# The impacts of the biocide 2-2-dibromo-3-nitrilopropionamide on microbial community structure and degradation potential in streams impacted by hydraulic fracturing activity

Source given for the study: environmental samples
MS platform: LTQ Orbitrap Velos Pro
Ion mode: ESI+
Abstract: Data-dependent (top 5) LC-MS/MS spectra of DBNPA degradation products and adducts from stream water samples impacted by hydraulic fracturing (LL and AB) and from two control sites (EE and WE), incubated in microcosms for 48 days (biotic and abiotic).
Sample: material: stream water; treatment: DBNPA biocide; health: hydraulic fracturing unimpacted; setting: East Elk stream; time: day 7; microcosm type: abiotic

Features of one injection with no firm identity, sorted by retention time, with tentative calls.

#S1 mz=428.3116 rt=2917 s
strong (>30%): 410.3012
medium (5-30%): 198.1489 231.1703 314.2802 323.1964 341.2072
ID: No confident match or formula.

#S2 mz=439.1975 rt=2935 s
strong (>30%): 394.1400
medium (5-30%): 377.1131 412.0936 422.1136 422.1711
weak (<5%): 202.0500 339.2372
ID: Unknown.

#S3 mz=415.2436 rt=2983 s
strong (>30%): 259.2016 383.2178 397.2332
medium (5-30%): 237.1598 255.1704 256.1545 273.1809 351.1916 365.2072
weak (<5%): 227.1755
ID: Unknown.

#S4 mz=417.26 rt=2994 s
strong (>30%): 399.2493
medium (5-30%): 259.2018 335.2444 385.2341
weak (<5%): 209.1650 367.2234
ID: Unknown.

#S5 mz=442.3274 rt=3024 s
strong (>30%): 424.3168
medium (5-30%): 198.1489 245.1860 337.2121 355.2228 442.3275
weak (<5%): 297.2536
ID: Unknown.

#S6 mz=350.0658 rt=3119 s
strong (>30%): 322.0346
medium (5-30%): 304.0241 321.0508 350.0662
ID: No confident match or formula.

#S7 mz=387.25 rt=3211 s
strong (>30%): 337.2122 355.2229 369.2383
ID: No confident match or formula.

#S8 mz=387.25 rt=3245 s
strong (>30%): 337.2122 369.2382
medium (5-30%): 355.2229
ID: Unknown.

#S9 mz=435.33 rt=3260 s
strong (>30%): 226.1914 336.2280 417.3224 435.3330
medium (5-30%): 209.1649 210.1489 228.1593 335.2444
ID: No annotation.

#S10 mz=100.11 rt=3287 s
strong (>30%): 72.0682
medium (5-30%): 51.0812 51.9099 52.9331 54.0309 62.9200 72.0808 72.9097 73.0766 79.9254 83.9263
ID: Not annotated.

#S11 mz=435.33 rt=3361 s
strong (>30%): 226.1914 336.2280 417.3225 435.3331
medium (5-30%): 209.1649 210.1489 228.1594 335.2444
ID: No annotation.

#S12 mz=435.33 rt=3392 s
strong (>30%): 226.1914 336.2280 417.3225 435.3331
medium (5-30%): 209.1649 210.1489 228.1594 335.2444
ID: Unknown.

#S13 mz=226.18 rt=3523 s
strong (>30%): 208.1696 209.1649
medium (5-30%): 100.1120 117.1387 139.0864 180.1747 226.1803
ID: No annotation.

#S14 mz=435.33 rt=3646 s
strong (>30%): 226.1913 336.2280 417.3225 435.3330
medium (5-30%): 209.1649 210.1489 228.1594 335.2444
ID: Unassigned.

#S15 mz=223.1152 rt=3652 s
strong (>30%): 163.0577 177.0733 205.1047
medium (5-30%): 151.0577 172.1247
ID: Unassigned.

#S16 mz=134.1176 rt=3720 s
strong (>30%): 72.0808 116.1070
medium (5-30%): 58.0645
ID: Unassigned.
